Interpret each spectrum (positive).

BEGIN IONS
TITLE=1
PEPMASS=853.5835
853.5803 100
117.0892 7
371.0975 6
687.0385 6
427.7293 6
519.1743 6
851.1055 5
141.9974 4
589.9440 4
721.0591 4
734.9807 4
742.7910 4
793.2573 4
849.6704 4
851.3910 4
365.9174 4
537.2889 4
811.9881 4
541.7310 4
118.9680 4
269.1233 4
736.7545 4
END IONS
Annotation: Composition C42H86NaO15+; not identified further. This ion alone may not settle the call. Retention 5.9 min.

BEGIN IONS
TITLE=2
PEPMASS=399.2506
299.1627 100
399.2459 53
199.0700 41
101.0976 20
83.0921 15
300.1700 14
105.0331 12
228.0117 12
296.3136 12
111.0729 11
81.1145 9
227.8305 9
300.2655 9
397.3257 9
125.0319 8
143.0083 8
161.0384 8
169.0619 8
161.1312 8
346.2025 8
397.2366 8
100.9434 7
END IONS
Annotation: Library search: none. No formula scored well. Retention 5.9 min.

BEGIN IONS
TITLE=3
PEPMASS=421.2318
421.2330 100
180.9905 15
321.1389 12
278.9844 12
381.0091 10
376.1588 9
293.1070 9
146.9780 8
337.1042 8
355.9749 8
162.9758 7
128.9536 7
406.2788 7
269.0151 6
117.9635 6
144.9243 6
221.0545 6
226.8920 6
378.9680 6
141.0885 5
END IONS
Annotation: Composition C18H39NaO7P+; not identified further. Retention 5.9 min.

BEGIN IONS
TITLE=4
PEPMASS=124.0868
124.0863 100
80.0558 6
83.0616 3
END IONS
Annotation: Ion formula probably C6H10N3+. This scan alone may not settle the call. Retention 6.0 min.

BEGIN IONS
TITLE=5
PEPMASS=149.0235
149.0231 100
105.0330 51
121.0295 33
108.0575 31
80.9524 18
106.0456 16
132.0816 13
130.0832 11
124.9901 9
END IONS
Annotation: Ion formula probably C8H5O3+. Retention 6.1 min.

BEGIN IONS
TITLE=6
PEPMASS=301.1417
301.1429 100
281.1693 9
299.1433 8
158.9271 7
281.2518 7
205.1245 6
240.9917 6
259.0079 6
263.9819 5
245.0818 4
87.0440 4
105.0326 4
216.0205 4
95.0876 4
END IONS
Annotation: Ion formula probably C16H22NaO4+. This scan alone may not settle the call. Retention 6.1 min.

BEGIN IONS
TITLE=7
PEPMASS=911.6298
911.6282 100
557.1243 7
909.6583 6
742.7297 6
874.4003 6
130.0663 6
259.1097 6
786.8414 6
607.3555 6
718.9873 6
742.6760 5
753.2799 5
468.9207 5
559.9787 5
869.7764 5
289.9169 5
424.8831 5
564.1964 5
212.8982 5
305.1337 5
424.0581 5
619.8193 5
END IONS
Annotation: Ion formula probably C45H92NaO16+. This ion alone may not settle the call. Retention 6.2 min.

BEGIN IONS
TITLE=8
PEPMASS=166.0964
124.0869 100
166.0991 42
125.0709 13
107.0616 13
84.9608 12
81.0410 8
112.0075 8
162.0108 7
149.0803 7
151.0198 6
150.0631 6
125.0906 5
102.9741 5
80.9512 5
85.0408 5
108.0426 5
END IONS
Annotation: Ion formula probably C8H12N3O+. This scan alone may not settle the call. Confidence 0.68. Retention 6.3 min.
Peaks: 166.0991 C8H12N3O+ precursor; 125.0709 C6H9N2O+; 124.0869 C6H10N3+; 107.0616 C6H7N2+; 85.0408 C3H5N2O+
Chance of each structure for C8H11N3O [M+H]+: N-(2,5-dimethylpyrimidin-4-yl)acetamide, CC(=O)Nc1nc(C)ncc1C (in silico): 5%; N-(2,6-dimethylpyrimidin-4-yl)acetamide, CC(=O)Nc1cc(C)nc(C)n1 (in silico): 4%; N-(4,6-dimethylpyrimidin-2-yl)acetamide, CC(=O)Nc1nc(C)cc(C)n1: 4%; none of these: 87%

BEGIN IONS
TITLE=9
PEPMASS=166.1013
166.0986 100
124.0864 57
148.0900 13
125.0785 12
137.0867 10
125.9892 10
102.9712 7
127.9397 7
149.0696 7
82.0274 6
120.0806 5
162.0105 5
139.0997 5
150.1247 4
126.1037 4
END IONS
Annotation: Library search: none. No formula scored well. Precursor loses H2O to 148.0900. Retention 6.4 min.

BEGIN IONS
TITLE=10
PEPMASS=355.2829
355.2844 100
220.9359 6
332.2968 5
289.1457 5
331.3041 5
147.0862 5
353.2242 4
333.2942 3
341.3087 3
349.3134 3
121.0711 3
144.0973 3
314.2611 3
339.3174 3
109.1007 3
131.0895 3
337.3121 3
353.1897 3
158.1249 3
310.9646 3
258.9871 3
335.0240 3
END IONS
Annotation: Ion formula probably C21H39O4+. This scan alone may not settle the call. Retention 6.5 min.

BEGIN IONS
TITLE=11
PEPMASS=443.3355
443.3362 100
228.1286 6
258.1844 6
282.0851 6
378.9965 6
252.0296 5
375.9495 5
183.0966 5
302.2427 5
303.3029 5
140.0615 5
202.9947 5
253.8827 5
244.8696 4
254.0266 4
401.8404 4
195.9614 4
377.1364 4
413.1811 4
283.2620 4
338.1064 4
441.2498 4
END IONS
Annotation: Ion formula probably C23H48NaO6+. This ion alone may not settle the call. Retention 6.5 min.

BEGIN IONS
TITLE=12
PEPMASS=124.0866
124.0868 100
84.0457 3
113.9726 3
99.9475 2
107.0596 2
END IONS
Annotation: Composition C6H10N3+; not identified further. This scan alone may not settle the call. Retention 6.6 min.

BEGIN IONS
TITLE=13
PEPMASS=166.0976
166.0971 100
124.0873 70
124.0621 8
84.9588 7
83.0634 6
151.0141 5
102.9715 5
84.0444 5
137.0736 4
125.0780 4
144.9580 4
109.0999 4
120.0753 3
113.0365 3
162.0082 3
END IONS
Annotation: Ion formula probably C8H12N3O+. Confidence 0.55. Retention 6.7 min.
Peaks: 166.0971 C8H12N3O+ precursor; 124.0873 C6H10N3+; 84.0444 C4H6NO+

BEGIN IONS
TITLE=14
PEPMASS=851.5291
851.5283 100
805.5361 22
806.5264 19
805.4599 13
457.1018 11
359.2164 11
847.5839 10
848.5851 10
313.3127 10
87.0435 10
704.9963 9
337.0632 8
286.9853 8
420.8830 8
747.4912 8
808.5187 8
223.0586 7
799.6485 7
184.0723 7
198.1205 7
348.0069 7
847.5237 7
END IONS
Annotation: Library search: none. No formula scored well. Precursor loses HNCO to 808.5187. Fragments with one fitting formula: 87.0435 C4H7O2+. Retention 6.7 min.

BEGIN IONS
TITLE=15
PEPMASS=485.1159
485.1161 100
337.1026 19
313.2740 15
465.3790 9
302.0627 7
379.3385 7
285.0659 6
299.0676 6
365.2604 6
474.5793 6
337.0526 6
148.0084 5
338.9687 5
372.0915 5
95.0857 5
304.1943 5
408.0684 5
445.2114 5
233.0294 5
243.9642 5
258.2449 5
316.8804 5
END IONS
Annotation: Ion formula probably C23H21F3N2NaO3S+. This ion alone may not settle the call. Confidence 0.54. Retention 6.8 min.
Peaks: 485.1161 C23H21F3N2NaO3S+ precursor; 408.0684 C23H13F3NOS+; 233.0294 C10H5F3N2Na+; 95.0857 C7H11+

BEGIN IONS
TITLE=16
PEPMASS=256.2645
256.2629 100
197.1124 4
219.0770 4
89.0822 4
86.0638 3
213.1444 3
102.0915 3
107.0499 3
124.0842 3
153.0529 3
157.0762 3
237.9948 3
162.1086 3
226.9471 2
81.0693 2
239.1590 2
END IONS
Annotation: Ion formula probably C16H34NO+. This scan alone may not settle the call. Retention 6.9 min.

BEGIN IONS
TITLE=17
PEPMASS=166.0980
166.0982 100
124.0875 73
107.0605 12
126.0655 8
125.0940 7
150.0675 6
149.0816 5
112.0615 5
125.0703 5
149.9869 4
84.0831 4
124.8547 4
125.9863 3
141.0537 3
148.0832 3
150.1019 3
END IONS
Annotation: Ion formula probably C8H12N3O+. Confidence 0.52. Retention 7.0 min.
Peaks: 166.0982 C8H12N3O+ precursor; 150.0675 C7H8N3O+; 126.0655 C5H8N3O+; 125.0703 C6H9N2O+; 124.0875 C6H10N3+; 107.0605 C6H7N2+
Chance of each structure for C8H11N3O [M+H]+: N-(4,6-dimethylpyrimidin-2-yl)acetamide, CC(=O)Nc1nc(C)cc(C)n1: 19%; none of these: 81%

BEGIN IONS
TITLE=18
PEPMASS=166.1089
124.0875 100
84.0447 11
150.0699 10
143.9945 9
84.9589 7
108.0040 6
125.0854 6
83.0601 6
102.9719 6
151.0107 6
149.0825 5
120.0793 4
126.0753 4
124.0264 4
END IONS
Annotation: Ion formula probably C7H12N5+. This spectrum alone may not be enough to confirm it. Confidence 0.67. Retention 7.1 min.
Peaks: 149.0825 C7H9N4+; 124.0875 C6H10N3+; 83.0601 C4H7N2+
Chance of each structure for C7H11N5 [M+H]+: 2-(4,6-dimethylpyrimidin-2-yl)guanidine, Cc1cc(C)nc(N=C(N)N)n1: 13%; 2-(2,6-dimethylpyrimidin-4-yl)guanidine, Cc1cc(N=C(N)N)nc(C)n1: 5%; none of these: 82%

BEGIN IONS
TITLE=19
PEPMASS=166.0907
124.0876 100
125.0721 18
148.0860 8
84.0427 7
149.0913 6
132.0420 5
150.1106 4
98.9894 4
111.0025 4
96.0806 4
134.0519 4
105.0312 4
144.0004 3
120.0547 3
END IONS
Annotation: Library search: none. No formula scored well. Retention 7.1 min.

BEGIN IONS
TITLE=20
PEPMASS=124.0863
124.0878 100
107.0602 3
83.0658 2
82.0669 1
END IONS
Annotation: Composition C6H10N3+; not identified further. This scan alone may not settle the call. Retention 7.2 min.

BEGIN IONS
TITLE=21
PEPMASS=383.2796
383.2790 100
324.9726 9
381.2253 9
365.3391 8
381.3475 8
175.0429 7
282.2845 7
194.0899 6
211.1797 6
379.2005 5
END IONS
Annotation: Ion formula probably C22H39O5+. This scan alone may not settle the call. Retention 7.2 min.

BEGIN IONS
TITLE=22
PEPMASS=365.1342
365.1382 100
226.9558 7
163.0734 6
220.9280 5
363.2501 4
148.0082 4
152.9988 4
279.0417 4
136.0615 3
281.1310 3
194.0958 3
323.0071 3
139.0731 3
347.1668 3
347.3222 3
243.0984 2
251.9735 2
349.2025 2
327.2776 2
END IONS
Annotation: Composition C20H22NaO5+; not identified further. This ion alone may not settle the call. Retention 7.4 min.

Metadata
Instrument: impact
Run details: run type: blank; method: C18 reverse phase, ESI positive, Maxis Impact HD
Data set: Malawi Legume Study
Repository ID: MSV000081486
